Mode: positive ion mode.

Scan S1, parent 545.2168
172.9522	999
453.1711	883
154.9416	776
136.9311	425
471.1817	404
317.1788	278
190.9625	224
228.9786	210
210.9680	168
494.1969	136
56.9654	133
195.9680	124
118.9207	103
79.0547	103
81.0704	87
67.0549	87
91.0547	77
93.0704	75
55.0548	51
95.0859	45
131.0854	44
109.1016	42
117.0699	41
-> Fragments with one fitting formula: 93.0704 C7H9+, 91.0547 C7H7+, 81.0704 C6H9+, 79.0547 C6H7+, 67.0549 C5H7+, 55.0548 C4H7+. Eluted at 762 s.

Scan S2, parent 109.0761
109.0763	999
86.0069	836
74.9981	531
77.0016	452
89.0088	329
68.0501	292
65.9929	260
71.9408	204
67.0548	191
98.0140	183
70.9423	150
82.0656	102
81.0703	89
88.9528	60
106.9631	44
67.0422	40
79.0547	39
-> The ion is C6H9N2+. Possibly formed in the source. Much of the strong signal is not assigned to this ion. Eluted at 898 s.

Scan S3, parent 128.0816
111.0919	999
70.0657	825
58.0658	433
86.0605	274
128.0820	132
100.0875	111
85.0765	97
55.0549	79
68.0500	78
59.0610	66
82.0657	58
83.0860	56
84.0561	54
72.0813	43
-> Ion formula probably C5H10N3O+. Eluted at 871 s.
Peaks: 128.0820 = precursor; 100.0875 = C4H10N3+ (loss of CO); 86.0605 = C4H8NO+ (loss of CH2N2); 85.0765 = C4H9N2+ (loss of HNCO); 84.0561 = C3H6N3+ (loss of C2H4O); 72.0813 = C4H10N+ (loss of CN2O); 70.0657 = C4H8N+ (loss of CH2N2O); 68.0500 = C4H6N+ (loss of CH4N2O); 59.0610 = C2H7N2+ (loss of C3H3NO); 58.0658 = C3H8N+ (loss of C2H2N2O); 55.0549 = C4H7+ (loss of CH3N3O)

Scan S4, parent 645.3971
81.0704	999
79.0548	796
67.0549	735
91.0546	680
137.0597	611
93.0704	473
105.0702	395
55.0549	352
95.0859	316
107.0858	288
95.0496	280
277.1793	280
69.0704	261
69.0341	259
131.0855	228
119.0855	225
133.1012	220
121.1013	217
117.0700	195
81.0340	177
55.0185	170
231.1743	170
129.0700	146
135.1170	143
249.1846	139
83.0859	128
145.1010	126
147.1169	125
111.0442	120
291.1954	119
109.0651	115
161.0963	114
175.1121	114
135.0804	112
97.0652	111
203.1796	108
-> Fragments with one fitting formula: 147.1169 C11H15+, 145.1010 C11H13+, 135.1170 C10H15+, 133.1012 C10H13+, 131.0855 C10H11+, 129.0700 C10H9+, 121.1013 C9H13+, 119.0855 C9H11+, 117.0700 C9H9+, 109.0651 C7H9O+, 107.0858 C8H11+, 105.0702 C8H9+, 97.0652 C6H9O+, 95.0859 C7H11+, 95.0496 C6H7O+, 93.0704 C7H9+, 91.0546 C7H7+, 83.0859 C6H11+, 81.0704 C6H9+, 81.0340 C5H5O+, 79.0548 C6H7+, 69.0704 C5H9+, 69.0341 C4H5O+, 67.0549 C5H7+, 55.0549 C4H7+, 55.0185 C3H3O+. Tentative formulas, best first: C37H57O9+ (score 0.32, explains 96%). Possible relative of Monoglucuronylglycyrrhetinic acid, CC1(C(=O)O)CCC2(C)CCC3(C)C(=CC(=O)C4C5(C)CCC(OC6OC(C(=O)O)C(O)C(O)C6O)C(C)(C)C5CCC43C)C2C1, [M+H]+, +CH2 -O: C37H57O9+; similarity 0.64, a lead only. Eluted at 887 s.

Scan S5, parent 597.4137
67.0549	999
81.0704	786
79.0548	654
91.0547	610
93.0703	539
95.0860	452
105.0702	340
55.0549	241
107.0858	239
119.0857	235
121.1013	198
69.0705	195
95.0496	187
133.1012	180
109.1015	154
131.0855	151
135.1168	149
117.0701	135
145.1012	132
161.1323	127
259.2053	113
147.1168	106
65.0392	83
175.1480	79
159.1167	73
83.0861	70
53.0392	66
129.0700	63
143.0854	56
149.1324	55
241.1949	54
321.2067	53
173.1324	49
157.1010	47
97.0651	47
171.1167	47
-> Ion formula probably C37H57O6+. Eluted at 911 s.
Peaks: 321.2067 = C19H29O4+; 259.2053 = C18H27O+; 241.1949 = C18H25+; 175.1480 = C13H19+; 173.1324 = C13H17+; 171.1167 = C13H15+; 161.1323 = C12H17+; 159.1167 = C12H15+; 157.1010 = C12H13+; 149.1324 = C11H17+; 147.1168 = C11H15+; 145.1012 = C11H13+; 143.0854 = C11H11+; 135.1168 = C10H15+; 133.1012 = C10H13+; 131.0855 = C10H11+; 129.0700 = C10H9+; 121.1013 = C9H13+; 119.0857 = C9H11+; 117.0701 = C9H9+; 109.1015 = C8H13+; 107.0858 = C8H11+; 105.0702 = C8H9+; 97.0651 = C6H9O+; 95.0860 = C7H11+; 95.0496 = C6H7O+; 93.0703 = C7H9+; 91.0547 = C7H7+; 83.0861 = C6H11+; 81.0704 = C6H9+; 79.0548 = C6H7+; 69.0705 = C5H9+; 67.0549 = C5H7+; 65.0392 = C5H5+; 55.0549 = C4H7+; 53.0392 = C4H5+

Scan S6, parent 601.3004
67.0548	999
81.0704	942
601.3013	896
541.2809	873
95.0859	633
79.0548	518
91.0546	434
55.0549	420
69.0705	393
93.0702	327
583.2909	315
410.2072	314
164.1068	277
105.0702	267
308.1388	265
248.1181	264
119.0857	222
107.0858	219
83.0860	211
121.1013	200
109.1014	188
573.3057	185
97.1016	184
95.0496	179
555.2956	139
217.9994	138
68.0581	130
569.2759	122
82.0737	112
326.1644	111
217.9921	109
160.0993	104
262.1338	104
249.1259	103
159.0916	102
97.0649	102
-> Neutral losses: H2O to 583.2909, CH4O to 569.2759, C2H4O2 to 541.2809. Fragments with one fitting formula: 159.0916 C10H11N2+, 121.1013 C9H13+, 119.0857 C9H11+, 109.1014 C8H13+, 107.0858 C8H11+, 105.0702 C8H9+, 97.1016 C7H13+, 97.0649 C6H9O+, 95.0859 C7H11+, 95.0496 C6H7O+, 93.0702 C7H9+, 91.0546 C7H7+, 83.0860 C6H11+, 81.0704 C6H9+, 79.0548 C6H7+, 69.0705 C5H9+, 67.0548 C5H7+, 55.0549 C4H7+. Tentative formulas, best first: C34H41N4O6+ (score 0.22, explains 100%). Eluted at 890 s.

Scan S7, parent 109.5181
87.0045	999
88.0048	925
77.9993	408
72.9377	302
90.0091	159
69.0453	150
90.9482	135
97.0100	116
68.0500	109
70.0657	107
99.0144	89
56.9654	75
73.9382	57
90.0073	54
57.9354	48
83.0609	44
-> Unknown. Eluted at 838 s.

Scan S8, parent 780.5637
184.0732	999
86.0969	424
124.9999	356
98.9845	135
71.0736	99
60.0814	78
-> Fragments with one fitting formula: 86.0969 C5H12N+, 60.0814 C3H10N+. Eluted at 830 s.

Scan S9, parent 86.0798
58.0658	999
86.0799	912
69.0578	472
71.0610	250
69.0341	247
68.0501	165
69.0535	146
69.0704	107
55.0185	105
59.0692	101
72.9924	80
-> Neutral losses: NH3 to 69.0535. Eluted at 874 s.

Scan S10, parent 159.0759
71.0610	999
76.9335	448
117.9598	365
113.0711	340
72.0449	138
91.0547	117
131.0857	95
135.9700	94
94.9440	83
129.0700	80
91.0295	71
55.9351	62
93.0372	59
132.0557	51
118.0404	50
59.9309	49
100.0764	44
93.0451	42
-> Likely formula C6H10N2O3 ([M+H]+, ion C6H11N2O3+). Likely class: Carboxylic acids and derivatives. Eluted at 937 s.
Peaks: 113.0711 = C5H9N2O+ (loss of CH2O2); 100.0764 = C5H10NO+ (loss of CHNO2); 93.0451 = C5H5N2+ (loss of CH6O3); 91.0295 = C5H3N2+ (loss of CH8O3); 72.0449 = C3H6NO+ (loss of C3H5NO2); 71.0610 = C3H7N2+ (loss of C3H4O3)

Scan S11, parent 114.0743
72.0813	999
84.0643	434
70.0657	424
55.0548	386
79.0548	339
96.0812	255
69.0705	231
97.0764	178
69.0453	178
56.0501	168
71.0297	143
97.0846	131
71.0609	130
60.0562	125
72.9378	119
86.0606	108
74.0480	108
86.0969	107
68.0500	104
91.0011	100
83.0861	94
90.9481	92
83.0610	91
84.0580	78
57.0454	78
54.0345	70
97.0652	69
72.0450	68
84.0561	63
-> Neutral losses: CH2O to 84.0643. Eluted at 940 s.

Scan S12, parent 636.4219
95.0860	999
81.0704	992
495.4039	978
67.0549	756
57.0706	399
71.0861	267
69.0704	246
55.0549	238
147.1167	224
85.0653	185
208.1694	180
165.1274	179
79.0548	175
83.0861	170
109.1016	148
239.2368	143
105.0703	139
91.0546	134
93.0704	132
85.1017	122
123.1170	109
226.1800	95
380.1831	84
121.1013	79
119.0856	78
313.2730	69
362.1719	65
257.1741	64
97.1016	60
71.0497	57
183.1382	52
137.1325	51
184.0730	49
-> A weak lead: PE 27:1;O, C32H62NO9P, [M+H]+. Eluted at 834 s.
Peaks: 495.4039 = C30H55O5+ (loss of C2H8NO4P); 380.1831 = C16H31NO7P+; 239.2368 = C16H31O+; 226.1800 = C13H24NO2+; 208.1694 = C13H22NO+; 184.0730 = C5H15NO4P+; 183.1382 = C11H19O2+; 165.1274 = C11H17O+; 147.1167 = C11H15+; 137.1325 = C10H17+; 123.1170 = C9H15+; 121.1013 = C9H13+; 119.0856 = C9H11+; 109.1016 = C8H13+; 105.0703 = C8H9+; 97.1016 = C7H13+; 95.0860 = C7H11+; 93.0704 = C7H9+; 91.0546 = C7H7+; 85.1017 = C6H13+; 85.0653 = C5H9O+; 83.0861 = C6H11+; 81.0704 = C6H9+; 79.0548 = C6H7+; 71.0861 = C5H11+; 71.0497 = C4H7O+; 69.0704 = C5H9+; 67.0549 = C5H7+; 57.0706 = C4H9+; 55.0549 = C4H7+

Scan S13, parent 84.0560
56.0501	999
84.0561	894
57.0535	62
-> Fragments with one fitting formula: 56.0501 C3H6N+. Tentative formulas, best first: C3H6N3+ (score 0.09, explains 50%). Eluted at 772 s.

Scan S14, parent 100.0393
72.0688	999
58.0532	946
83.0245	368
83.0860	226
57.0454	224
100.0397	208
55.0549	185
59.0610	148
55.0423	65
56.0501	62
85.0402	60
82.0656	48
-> Ion formula probably C4H6NO2+. Another ion of the same compound would help confirm this. Much of the strong signal is not assigned to this ion. Eluted at 942 s.

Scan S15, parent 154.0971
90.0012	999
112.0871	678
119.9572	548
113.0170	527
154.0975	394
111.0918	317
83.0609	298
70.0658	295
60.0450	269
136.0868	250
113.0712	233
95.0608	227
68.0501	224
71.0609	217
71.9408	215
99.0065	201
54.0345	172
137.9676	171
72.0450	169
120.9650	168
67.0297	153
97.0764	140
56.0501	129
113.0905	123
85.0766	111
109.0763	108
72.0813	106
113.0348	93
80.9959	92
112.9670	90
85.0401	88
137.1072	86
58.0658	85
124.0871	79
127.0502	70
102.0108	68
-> Likely formula C7H11N3O ([M+H]+, ion C7H12N3O+). Eluted at 938 s.
Peaks: 154.0975 = precursor; 136.0868 = C7H10N3+ (loss of H2O); 124.0871 = C6H10N3+ (loss of CH2O); 113.0712 = C5H9N2O+ (loss of C2H3N); 112.0871 = C5H10N3+ (loss of C2H2O); 111.0918 = C6H11N2+ (loss of HNCO); 109.0763 = C6H9N2+ (loss of CH3NO); 97.0764 = C5H9N2+ (loss of C2H3NO); 95.0608 = C5H7N2+ (loss of C2H5NO); 85.0766 = C4H9N2+ (loss of C3H3NO); 85.0401 = C3H5N2O+ (loss of C4H7N); 83.0609 = C4H7N2+ (loss of C3H5NO); 72.0813 = C4H10N+ (loss of C3H2N2O); 72.0450 = C3H6NO+ (loss of C4H6N2); 71.0609 = C3H7N2+ (loss of C4H5NO); 70.0658 = C4H8N+ (loss of C3H4N2O); 68.0501 = C4H6N+ (loss of C3H6N2O); 67.0297 = C3H3N2+ (loss of C4H9NO); 60.0450 = C2H6NO+ (loss of C5H6N2); 58.0658 = C3H8N+ (loss of C4H4N2O); 56.0501 = C3H6N+ (loss of C4H6N2O); 54.0345 = C3H4N+ (loss of C4H8N2O)
Chance of each structure for C7H11N3O [M+H]+: N-Acetylhistamine, CC(=O)NCCc1c[nH]cn1 12%; C=NC=C(N=CC)NC(C)=O 3%; something else 85%

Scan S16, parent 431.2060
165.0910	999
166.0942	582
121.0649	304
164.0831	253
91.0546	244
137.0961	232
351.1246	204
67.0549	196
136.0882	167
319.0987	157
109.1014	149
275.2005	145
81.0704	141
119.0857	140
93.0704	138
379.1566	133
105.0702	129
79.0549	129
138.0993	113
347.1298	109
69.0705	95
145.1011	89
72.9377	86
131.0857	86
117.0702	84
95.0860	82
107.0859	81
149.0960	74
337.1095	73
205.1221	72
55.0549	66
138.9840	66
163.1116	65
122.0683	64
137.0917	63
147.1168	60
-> Ion formula probably C24H31O7+. Eluted at 937 s.
Peaks: 379.1566 = C23H23O5+ (loss of CH8O2); 351.1246 = C21H19O5+ (loss of C3H12O2); 347.1298 = C22H19O4+ (loss of C2H12O3); 275.2005 = C18H27O2+ (loss of C6H4O5); 205.1221 = C13H17O2+; 165.0910 = C10H13O2+; 164.0831 = C10H12O2+•; 163.1116 = C11H15O+; 149.0960 = C10H13O+; 147.1168 = C11H15+; 145.1011 = C11H13+; 137.0961 = C9H13O+; 136.0882 = C9H12O+•; 131.0857 = C10H11+; 121.0649 = C8H9O+; 119.0857 = C9H11+; 117.0702 = C9H9+; 109.1014 = C8H13+; 107.0859 = C8H11+; 105.0702 = C8H9+; 95.0860 = C7H11+; 93.0704 = C7H9+; 91.0546 = C7H7+; 81.0704 = C6H9+; 79.0549 = C6H7+; 69.0705 = C5H9+; 67.0549 = C5H7+; 55.0549 = C4H7+

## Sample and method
Organism or sample type: Arabidopsis thaliana
Mass spectrometer: Q Exactive
Preparation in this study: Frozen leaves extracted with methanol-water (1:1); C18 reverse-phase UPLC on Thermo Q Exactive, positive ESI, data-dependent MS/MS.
Sample: genotype: wild type (Col); treatment: wounding; method: C18 reverse phase, positive ESI, Q Exactive; time: 6 h after wounding; material: leaves; extract: methanol-water (1:1); setting: ambient light
Title: Athaliana WT mutant 0-6h positive mode
